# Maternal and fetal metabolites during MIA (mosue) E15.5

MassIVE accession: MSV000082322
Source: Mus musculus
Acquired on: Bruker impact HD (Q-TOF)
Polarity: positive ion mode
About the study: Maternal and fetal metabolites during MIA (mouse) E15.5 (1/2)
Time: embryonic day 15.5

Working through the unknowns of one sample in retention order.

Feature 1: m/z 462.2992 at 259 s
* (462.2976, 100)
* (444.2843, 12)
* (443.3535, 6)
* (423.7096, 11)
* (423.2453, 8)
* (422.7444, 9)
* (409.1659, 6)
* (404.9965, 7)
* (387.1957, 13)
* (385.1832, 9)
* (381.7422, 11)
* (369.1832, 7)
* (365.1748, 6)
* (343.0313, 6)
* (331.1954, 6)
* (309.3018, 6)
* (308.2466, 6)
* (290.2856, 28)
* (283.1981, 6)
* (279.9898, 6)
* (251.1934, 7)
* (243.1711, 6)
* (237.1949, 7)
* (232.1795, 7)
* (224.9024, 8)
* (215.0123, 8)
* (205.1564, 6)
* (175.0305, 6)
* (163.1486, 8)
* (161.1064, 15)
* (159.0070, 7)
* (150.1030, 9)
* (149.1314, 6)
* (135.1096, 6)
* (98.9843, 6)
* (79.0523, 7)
Fragments with one fitting formula: 161.1064 C10H13N2+, 149.1314 C11H17+. No confident formula. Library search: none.

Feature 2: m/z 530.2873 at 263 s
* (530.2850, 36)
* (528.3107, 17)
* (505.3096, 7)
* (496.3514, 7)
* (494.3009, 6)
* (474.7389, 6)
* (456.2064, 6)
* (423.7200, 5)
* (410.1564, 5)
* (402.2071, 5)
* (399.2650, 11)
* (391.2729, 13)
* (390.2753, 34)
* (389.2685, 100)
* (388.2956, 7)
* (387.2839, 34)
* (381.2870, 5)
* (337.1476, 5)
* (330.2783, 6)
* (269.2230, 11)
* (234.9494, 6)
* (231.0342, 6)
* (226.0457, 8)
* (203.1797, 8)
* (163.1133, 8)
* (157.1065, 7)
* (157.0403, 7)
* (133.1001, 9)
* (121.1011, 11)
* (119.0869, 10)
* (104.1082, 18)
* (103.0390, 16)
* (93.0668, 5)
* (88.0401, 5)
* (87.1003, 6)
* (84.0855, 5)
Best ion formula, uncertain: C26H45NO8P+.
Peak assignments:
  103.0390 = C4H7O3+
  121.1011 = C9H13+
  133.1001 = C10H13+
  203.1797 = C15H23+
  226.0457 = C6H13NO6P+
  330.2783 = C22H36NO+
  389.2685 = C24H37O4+
  390.2753 = C20H41NO4P+
  399.2650 = C22H40O4P+
  530.2850 = C26H45NO8P+ precursor

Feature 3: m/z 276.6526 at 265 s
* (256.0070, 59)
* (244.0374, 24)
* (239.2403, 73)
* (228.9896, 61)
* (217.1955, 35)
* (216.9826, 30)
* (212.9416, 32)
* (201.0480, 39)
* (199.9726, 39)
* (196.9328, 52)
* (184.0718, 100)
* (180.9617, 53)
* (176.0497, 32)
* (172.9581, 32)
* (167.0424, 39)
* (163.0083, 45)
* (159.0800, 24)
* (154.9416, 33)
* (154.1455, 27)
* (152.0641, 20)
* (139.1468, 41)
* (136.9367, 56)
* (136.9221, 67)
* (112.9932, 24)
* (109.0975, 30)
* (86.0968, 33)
No confident formula. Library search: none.

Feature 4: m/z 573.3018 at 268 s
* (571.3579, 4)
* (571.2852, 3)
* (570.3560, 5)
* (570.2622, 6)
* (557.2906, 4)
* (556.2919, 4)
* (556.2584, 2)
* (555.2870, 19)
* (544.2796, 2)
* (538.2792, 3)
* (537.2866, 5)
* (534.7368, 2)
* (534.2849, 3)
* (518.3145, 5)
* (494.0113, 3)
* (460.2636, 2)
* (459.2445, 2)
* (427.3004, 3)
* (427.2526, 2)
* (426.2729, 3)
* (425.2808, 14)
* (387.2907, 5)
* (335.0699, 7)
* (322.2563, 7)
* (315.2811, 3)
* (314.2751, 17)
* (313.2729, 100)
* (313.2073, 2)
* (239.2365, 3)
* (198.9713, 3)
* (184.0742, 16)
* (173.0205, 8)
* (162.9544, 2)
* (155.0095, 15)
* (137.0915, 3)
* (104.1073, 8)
Tentatively the lipid LPI 16:0 (C25H49O12P, [M+H]+). This scan alone may not settle the call.
Peak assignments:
  155.0095 = C3H8O5P+
  173.0205 = C3H10O6P+
  313.2729 = C19H37O3+
  425.2808 = C24H42O4P+
  555.2870 = C25H48O11P+

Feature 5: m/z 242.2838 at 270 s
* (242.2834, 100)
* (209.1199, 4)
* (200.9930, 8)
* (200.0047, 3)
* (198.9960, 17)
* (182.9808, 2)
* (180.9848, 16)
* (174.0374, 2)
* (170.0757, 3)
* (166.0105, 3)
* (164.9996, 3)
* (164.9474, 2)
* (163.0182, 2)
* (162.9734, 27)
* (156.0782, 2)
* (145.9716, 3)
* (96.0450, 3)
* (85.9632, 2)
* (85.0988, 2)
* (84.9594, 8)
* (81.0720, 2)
Best ion formula, uncertain: C16H36N+.

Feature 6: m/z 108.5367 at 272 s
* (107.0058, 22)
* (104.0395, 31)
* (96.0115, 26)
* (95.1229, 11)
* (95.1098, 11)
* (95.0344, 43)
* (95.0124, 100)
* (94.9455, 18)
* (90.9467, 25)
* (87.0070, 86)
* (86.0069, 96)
No confident formula. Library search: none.

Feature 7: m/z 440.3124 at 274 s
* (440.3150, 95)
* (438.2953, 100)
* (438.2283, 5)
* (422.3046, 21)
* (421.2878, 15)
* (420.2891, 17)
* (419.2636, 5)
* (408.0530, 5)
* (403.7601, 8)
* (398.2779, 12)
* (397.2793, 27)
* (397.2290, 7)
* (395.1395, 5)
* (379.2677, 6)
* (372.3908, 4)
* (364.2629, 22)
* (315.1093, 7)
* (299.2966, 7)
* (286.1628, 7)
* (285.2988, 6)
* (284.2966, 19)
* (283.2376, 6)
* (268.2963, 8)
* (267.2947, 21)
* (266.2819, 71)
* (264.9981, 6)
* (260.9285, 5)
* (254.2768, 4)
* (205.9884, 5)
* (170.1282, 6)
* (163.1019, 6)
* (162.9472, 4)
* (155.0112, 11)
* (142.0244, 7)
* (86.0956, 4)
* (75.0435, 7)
Best ion formula, uncertain: C28H42NO3+. This scan alone may not settle the call.

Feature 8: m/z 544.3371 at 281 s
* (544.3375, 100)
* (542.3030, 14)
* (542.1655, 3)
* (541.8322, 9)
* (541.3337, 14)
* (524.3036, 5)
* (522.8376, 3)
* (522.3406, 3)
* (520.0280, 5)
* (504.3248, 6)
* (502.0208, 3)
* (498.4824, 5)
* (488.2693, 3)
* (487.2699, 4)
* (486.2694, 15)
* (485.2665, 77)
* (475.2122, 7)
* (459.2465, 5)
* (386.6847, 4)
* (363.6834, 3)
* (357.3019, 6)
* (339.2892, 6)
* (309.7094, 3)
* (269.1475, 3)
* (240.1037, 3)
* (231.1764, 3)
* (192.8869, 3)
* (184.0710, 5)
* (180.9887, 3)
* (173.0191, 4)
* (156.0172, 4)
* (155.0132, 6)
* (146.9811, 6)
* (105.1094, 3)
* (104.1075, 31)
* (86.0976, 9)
Composition C26H52NNaO7P+; not identified further.

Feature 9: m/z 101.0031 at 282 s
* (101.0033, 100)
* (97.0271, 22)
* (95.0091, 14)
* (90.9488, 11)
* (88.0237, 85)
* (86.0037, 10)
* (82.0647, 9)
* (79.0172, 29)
No confident formula. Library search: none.

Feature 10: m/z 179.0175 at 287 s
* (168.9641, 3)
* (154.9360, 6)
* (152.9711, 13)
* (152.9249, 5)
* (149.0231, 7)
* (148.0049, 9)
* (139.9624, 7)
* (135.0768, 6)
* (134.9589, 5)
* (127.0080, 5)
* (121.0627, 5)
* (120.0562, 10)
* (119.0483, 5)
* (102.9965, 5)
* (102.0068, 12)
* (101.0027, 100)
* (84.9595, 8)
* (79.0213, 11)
Best ion formula, uncertain: C4H12NaO2S2+. This spectrum alone may not be enough to confirm it.
Peak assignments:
  79.0213 = C2H7OS+
  101.0027 = C2H6NaOS+

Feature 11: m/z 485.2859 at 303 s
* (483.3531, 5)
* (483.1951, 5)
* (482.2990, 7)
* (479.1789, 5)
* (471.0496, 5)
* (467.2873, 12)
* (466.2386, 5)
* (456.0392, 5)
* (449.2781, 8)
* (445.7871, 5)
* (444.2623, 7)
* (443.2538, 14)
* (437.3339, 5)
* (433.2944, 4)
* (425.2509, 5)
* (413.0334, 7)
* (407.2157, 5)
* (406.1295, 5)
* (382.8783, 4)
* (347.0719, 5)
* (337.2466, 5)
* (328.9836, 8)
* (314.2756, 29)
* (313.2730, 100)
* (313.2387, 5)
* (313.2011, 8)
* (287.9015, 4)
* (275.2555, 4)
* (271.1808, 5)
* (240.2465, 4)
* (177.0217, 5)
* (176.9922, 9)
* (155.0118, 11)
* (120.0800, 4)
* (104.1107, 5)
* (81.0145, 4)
Probably LPG 16:0, C22H45O9P, as [M+H]+.
Peak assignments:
  275.2555 = C16H35O3+
  313.2730 = C19H37O3+
  337.2466 = C17H38O4P+
  407.2157 = C19H36O7P+

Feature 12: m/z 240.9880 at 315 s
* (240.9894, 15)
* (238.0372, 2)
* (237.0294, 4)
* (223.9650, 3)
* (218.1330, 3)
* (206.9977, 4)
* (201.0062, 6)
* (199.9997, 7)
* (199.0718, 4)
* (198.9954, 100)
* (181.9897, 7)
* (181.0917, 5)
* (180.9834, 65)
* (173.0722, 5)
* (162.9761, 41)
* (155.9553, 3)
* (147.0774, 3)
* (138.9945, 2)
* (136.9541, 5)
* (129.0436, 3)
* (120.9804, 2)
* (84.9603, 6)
Reads as inorganic or metal-containing ion.

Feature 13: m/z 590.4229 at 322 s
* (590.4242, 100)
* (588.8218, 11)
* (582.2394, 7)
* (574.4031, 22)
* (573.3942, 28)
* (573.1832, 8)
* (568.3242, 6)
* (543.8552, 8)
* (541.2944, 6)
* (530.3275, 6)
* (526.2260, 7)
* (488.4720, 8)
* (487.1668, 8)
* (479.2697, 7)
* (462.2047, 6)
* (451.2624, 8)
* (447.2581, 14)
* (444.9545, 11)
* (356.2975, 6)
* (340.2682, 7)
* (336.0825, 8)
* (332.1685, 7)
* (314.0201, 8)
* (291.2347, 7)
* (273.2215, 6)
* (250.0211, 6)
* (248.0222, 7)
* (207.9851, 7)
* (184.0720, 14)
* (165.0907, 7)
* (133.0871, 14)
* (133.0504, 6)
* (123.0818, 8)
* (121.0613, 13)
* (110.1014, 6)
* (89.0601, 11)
Mass differences fit NH3 to 573.3942. Fragments with one fitting formula: 89.0601 C4H9O2+. No confident formula. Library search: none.

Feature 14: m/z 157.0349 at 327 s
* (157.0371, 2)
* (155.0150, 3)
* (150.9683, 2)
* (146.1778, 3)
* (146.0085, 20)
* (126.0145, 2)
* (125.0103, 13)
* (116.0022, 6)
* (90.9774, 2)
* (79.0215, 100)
Best ion formula, uncertain: C4H13O2S2+.
Peak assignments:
  79.0215 = C2H7OS+

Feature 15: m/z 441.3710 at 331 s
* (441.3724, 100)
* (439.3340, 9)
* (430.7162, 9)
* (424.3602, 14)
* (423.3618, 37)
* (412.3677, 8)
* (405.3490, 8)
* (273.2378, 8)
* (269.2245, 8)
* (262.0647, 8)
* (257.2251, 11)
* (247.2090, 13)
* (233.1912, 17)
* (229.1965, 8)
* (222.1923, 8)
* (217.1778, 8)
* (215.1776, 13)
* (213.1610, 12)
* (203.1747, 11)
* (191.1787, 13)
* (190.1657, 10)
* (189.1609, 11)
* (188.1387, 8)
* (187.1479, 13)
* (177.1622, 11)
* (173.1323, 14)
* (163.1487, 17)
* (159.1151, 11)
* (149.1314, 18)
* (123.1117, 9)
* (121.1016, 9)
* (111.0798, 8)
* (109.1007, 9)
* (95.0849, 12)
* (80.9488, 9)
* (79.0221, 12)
Composition C30H49O2+; not identified further.

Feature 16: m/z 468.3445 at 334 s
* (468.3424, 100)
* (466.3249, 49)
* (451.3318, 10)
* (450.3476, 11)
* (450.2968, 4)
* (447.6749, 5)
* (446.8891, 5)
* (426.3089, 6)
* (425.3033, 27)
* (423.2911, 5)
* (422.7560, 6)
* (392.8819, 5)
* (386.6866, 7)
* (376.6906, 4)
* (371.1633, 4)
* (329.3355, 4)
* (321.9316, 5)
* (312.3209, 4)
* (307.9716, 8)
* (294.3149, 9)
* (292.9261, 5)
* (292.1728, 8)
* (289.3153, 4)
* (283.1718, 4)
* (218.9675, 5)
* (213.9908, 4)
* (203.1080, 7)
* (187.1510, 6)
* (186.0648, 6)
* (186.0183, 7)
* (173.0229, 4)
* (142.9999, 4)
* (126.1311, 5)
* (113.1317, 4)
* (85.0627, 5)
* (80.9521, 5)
Fragments with one fitting formula: 113.1317 C8H17+. Candidate ion formulas, none certain: C23H51NO6P+ (score 0.20, explains 44%). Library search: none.
